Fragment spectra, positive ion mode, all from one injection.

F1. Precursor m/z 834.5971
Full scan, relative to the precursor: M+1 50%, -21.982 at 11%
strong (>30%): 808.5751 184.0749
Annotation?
Best ion formula, uncertain: C48H85NO8P+. Eluted at 2.1 min.

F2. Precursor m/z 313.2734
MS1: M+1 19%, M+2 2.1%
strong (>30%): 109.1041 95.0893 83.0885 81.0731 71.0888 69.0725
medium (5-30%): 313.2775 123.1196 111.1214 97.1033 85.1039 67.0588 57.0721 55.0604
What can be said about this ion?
Best ion formula, uncertain: C19H37O3+. This spectrum alone may not be enough to confirm it. Much of the strong signal is not assigned to this ion. Eluted at 2.1 min.

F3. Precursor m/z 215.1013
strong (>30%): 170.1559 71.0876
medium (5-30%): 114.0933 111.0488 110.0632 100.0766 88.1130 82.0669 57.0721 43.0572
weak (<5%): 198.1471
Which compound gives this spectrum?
Small ions: 88.1130 C5H14N+. No confident formula. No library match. Eluted at 2.1 min.

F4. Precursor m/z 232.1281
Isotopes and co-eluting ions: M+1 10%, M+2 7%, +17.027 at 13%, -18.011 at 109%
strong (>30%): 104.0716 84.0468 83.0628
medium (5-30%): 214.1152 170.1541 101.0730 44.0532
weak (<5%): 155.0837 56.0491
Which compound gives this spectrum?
Small ions: 104.0716 C4H10NO2+. No confident formula. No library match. Eluted at 2.1 min.

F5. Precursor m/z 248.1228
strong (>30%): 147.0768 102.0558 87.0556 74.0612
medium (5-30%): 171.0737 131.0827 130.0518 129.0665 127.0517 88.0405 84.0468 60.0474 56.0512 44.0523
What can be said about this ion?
Small ions: 102.0558 C4H8NO2+, 87.0556 C3H7N2O+, 74.0612 C3H8NO+, 56.0512 C3H6N+. Candidate ion formulas, none certain: C9H18N3O5+, score 0.37. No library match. Eluted at 2.1 min.

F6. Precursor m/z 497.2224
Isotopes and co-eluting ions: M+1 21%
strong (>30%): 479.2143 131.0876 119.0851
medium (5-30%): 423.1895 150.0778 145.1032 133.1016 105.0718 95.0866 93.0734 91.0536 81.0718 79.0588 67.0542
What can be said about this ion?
Small ions: 145.1032 C11H13+, 131.0876 C10H11+, 95.0866 C7H11+, 81.0718 C6H9+. Candidate ion formulas, none certain: C22H33N4O9+, score 0.24. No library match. Eluted at 2.2 min.

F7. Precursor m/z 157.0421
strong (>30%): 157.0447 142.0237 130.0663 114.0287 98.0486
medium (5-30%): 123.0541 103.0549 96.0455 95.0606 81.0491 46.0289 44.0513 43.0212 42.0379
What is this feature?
Best ion formula, uncertain: C6H9N2OS+. This spectrum alone may not be enough to confirm it. Much of the strong signal is not assigned to this ion. Eluted at 2.2 min.

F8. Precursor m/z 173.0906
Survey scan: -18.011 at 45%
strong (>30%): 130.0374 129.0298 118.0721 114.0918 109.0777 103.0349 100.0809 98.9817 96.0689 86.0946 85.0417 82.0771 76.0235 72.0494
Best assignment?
No confident formula. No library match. Eluted at 2.2 min.

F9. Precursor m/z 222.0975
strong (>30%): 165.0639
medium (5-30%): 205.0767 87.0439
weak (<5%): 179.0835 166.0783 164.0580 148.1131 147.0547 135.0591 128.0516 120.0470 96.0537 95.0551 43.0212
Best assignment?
Best ion formula, uncertain: C9H12N5O2+. Eluted at 2.2 min.

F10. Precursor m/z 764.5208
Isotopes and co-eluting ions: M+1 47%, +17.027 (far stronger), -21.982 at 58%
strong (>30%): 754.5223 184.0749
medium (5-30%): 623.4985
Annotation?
Composition C41H76NNaO8P+; not identified further. This ion alone may not settle the call. Much of the strong signal is not assigned to this ion. Eluted at 2.2 min.

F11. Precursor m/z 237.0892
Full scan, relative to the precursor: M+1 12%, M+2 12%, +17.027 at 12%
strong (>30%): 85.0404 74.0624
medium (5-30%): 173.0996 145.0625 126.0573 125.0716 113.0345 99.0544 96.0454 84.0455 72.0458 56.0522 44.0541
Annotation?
Best ion formula, uncertain: C8H17N2O4S+. This spectrum alone may not be enough to confirm it. Much of the strong signal is not assigned to this ion. Eluted at 2.2 min.

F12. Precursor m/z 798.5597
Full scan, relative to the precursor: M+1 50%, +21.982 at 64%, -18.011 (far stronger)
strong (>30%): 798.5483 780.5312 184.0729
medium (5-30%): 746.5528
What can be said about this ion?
Best ion formula, uncertain: C44H81NO9P+. Likely class: Glycerophospholipids. Estimated probability 0.75. Eluted at 2.2 min.

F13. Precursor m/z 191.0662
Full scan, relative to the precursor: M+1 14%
strong (>30%): 146.0493 121.0514 [C5H5N4+ (loss of C2H2N2O)] 94.0412 [C4H4N3+ (loss of C3H3N3O)]
medium (5-30%): 191.0667 174.0383 164.0580 [C6H6N5O+ (loss of HCN)] 149.0467 [C6H5N4O+ (loss of CH2N2)] 148.1132 137.0523 132.0208 123.0666 [C5H7N4+ (loss of C2N2O)] 118.0675 104.0272 46.0670
Identity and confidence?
Best ion formula, uncertain: C7H7N6O+. Likely class: Pteridines and derivatives. Estimated probability 0.59. Eluted at 2.2 min.
Ranked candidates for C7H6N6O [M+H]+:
- 0.16 2,4-diaminopteridine-6-carbaldehyde, Nc1nc(N)c2nc(C=O)cnc2n1
- 0.08 Nc1nc(NC=O)c2nccnc2n1 (in silico)
- 0.76 none of these

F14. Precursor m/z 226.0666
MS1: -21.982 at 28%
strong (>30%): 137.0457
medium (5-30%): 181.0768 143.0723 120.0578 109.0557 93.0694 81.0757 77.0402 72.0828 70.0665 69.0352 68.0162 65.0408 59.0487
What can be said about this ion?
Small ions: 77.0402 C6H5+, 72.0828 C4H10N+, 70.0665 C4H8N+, 69.0352 C4H5O+, 59.0487 C3H7O+. No confident formula. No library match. Eluted at 2.2 min.

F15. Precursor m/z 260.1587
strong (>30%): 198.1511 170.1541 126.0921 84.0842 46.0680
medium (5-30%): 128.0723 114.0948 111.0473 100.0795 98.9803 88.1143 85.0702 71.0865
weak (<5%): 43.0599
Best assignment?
Small ions: 88.1143 C5H14N+, 71.0865 C5H11+. Candidate ion formulas, none certain: C11H22N3O4+, score 0.14. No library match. Eluted at 2.2 min.

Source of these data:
Organism or sample type: Haliotis discus hannai
Acquired on: ABI Sciex 5600 TripleTOF
Method: positive ion mode, HILIC
Material: hepatopancreas
Treatment: 31 °C acute heat for 3 hours
Acclimation: 30 °C for 62 days
Run details: heat exposure: group H exposure to 31°C for 3hours; chromatography: HILIC; Acquity UPLC BEH Amide (100 x 2.1mm, 1.7µm)
Title: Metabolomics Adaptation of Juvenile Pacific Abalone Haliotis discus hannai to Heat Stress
